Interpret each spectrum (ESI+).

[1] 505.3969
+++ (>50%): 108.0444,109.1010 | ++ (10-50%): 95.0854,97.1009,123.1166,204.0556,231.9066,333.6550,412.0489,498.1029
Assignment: Fragments with one fitting formula: 123.1166 C9H15+, 109.1010 C8H13+, 108.0444 C6H6NO+, 97.1009 C7H13+, 95.0854 C7H11+. Tentative formulas, best first: C30H53N2O4+ (score 0.19, explains 63%). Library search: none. tR 60.4 min.

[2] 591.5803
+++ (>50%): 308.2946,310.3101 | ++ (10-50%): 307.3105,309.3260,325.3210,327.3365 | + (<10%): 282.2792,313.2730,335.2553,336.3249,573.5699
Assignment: Tentatively N-[2-[[(Z)-octadec-9-enoyl]amino]ethyl]octadecanamide, CCCCCCCCC=CCCCCCCCC(=O)NCCNC(=O)CCCCCCCCCCCCCCCCC or a related isomer (C38H74N2O2, [M+H]+). Likely class: Fatty Acyls. Confidence 0.64. tR 60.6 min.
Chance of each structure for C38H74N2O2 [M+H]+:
N-[2-[[(Z)-octadec-9-enoyl]amino]ethyl]octadecanamide, CCCCCCCCC=CCCCCCCCC(=O)NCCNC(=O)CCCCCCCCCCCCCCCCC, p=0.64
other, p=0.36
Peaks:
307.3105: C20H39N2+
308.2946: C20H38NO+
309.3260: C20H41N2+
310.3101: C20H40NO+
325.3210: C20H41N2O+
327.3365: C20H43N2O+

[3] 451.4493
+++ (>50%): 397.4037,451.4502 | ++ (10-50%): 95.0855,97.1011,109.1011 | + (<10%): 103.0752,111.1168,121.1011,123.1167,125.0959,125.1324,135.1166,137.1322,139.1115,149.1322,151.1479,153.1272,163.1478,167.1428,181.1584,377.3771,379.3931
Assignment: Tentative formulas, best first: C30H59O2+ (score 0.89, explains 100%). Assuming C30H59O2+: fragment formulas: 397.4037 C26H53O2+, 379.3931 C26H51O+, 377.3771 C26H49O+, 181.1584 C12H21O+, 167.1428 C11H19O+, 163.1478 C12H19+, 153.1272 C10H17O+, 149.1322 C11H17+, 139.1115 C9H15O+, 137.1322 C10H17+, 135.1166 C10H15+, 125.1324 C9H17+, 125.0959 C8H13O+, 123.1167 C9H15+, 121.1011 C9H13+, 111.1168 C8H15+, 109.1011 C8H13+, 103.0752 C5H11O2+, 97.1011 C7H13+, 95.0855 C7H11+. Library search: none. tR 60.9 min.

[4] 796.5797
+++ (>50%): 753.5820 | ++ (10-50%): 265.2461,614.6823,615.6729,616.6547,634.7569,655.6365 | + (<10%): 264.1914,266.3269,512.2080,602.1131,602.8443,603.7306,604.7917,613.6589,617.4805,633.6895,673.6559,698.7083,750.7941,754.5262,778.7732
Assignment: Best ion formula, uncertain: C43H84NNaO8P+. This scan alone may not settle the call. tR 60.7 min.

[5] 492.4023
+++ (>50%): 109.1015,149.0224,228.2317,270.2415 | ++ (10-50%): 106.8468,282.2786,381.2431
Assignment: Best ion formula, uncertain: C30H54NO4+. Confidence 0.73. tR 60.4 min.
Peaks:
109.1015: C8H13+
149.0224: C8H5O3+
228.2317: C14H30NO+
270.2415: C16H32NO2+
282.2786: C18H36NO+

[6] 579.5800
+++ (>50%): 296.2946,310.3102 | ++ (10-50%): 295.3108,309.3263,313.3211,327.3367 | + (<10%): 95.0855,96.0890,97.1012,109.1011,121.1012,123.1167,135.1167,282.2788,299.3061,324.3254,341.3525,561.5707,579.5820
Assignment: [M+H]+ of C37H74N2O2; probably N-[2-(heptadecanoylamino)ethyl]octadecanamide, CCCCCCCCCCCCCCCCCC(=O)NCCNC(=O)CCCCCCCCCCCCCCCC or a near isomer. Likely class: Fatty Acyls. Confidence 0.74. tR 60.8 min.
Chance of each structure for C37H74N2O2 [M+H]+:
N-[2-(heptadecanoylamino)ethyl]octadecanamide, CCCCCCCCCCCCCCCCCC(=O)NCCNC(=O)CCCCCCCCCCCCCCCC, p=0.74
other, p=0.26
Peaks:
95.0855: C7H11+
295.3108: C19H39N2+
296.2946: C19H38NO+
309.3263: C20H41N2+
310.3102: C20H40NO+
313.3211: C19H41N2O+
327.3367: C20H43N2O+
579.5820: C37H75N2O2+ precursor

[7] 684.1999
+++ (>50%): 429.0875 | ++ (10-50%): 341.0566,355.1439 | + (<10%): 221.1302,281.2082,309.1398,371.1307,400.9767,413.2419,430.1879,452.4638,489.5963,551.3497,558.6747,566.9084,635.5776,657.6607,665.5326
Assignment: Likely siloxane background ion. This scan alone may not settle the call. Confidence 0.93. tR 61.1 min.

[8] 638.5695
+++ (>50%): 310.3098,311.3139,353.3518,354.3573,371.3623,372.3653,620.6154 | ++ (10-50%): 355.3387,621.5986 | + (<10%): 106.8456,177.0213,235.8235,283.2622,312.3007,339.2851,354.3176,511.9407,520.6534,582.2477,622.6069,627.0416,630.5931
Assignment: Best ion formula, uncertain: C39H76NO5+. tR 61.2 min.

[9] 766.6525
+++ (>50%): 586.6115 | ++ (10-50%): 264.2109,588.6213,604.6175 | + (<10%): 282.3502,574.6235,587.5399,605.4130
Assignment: Ion formula C46H88NO7+; adduct and structure open. This scan alone may not settle the call. tR 60.9 min.

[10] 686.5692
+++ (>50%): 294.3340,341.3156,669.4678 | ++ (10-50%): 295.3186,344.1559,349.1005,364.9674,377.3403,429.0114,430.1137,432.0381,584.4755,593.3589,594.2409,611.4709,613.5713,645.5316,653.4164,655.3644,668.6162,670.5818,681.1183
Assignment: Ion formula C43H76NO5+; adduct and structure open. This scan alone may not settle the call. tR 60.7 min.

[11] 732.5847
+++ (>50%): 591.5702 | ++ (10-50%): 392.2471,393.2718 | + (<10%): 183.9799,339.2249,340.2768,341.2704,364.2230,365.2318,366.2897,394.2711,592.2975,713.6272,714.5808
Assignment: Best ion formula, uncertain: C41H83NO7P+. Likely class: Glycerophospholipids. This scan alone may not settle the call. Confidence 0.78. tR 60.6 min.
Peaks:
392.2471: C23H37O3P+•
394.2711: C19H41NO5P+
591.5702: C39H75O3+ (C2H8NO4P lost)
714.5808: C41H81NO6P+ (H2O lost)

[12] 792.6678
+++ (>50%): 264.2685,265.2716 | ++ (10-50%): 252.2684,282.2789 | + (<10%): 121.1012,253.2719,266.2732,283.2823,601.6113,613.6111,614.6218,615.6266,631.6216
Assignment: Tentatively the lipid HexCer 42:2;O2 (C48H91NO8, [M+H-H2O]+). Confidence 0.70. tR 60.8 min.
Peaks:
252.2684: C17H34N+
264.2685: C18H34N+
282.2789: C18H36NO+

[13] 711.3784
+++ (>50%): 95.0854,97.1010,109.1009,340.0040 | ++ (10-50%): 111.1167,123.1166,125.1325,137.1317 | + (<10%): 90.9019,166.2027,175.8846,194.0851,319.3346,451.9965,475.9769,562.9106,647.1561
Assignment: Fragments with one fitting formula: 137.1317 C10H17+, 125.1325 C9H17+, 123.1166 C9H15+, 111.1167 C8H15+, 109.1009 C8H13+, 97.1010 C7H13+, 95.0854 C7H11+. No confident formula. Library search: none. tR 60.5 min.

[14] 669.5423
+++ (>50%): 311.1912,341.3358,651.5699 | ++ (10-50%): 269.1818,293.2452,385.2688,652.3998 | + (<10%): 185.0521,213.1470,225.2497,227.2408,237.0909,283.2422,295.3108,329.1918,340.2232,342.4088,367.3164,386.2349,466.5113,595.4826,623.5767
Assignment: Best ion formula, uncertain: C43H73O5+. This scan alone may not settle the call. Some main peaks are unassigned, so the spectrum may be mixed. tR 60.9 min.

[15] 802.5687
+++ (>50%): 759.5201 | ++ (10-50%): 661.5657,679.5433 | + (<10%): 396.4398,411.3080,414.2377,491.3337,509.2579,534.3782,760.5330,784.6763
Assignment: Best ion formula, uncertain: C45H82NNaO7P+. tR 59.5 min.

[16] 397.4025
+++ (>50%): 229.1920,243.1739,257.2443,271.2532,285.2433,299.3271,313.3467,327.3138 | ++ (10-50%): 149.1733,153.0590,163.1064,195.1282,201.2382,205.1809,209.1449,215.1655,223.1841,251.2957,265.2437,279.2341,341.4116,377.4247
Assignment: Best ion formula, uncertain: C26H53O2+. Some main peaks are unassigned, so the spectrum may be mixed. tR 60.9 min.

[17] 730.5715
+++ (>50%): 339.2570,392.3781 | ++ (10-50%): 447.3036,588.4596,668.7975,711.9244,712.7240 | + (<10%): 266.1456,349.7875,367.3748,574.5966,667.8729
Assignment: Ion formula C41H81NO7P+; adduct and structure open. This scan alone may not settle the call. tR 60.6 min.

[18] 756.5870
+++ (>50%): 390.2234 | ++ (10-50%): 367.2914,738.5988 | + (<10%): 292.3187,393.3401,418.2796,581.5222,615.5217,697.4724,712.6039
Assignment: Ion formula C43H83NO7P+; adduct and structure open. This scan alone may not settle the call. tR 59.7 min.

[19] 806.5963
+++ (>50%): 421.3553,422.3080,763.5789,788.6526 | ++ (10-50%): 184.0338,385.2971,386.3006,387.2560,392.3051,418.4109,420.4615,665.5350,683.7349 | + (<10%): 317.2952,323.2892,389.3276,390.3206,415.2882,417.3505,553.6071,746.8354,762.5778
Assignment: Best ion formula, uncertain: C47H83NO7P+. What was isolated is the M+2 isotope of that ion. tR 59.7 min.

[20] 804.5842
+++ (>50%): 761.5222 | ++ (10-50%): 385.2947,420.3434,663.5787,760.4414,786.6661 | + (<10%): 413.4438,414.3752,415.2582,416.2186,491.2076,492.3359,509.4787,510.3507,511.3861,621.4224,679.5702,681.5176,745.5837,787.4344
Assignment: Best ion formula, uncertain: C47H83NO7P+. This scan alone may not settle the call. Some main peaks are unassigned, so the spectrum may be mixed. tR 59.5 min.

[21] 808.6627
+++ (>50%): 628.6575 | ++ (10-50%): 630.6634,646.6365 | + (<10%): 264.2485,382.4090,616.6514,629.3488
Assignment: Ion formula C48H90NO8+; adduct and structure open. This scan alone may not settle the call. tR 60.1 min.

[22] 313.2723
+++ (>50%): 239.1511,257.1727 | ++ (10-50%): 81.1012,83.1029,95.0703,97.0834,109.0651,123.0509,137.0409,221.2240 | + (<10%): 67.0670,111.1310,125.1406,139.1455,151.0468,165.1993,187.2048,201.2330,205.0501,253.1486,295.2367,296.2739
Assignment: Best ion formula, uncertain: C19H37O3+. This scan alone may not settle the call. Some main peaks are unassigned, so the spectrum may be mixed. tR 60.6 min.

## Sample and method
Source: Mus musculus
Mass spectrometer: LTQ Orbitrap Velos
Preparation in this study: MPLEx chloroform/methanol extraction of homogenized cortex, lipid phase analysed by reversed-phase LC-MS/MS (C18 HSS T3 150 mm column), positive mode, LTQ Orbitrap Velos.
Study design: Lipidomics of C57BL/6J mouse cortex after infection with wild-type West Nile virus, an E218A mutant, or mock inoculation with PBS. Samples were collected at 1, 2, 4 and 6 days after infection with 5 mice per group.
Material: brain cortex
Strain: C57BL/6J
Method: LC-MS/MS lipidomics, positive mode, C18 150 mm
Extract: MPLEx chloroform/methanol, lipid phase
Time: 1 days
Treatment: wild-type West Nile virus
Study: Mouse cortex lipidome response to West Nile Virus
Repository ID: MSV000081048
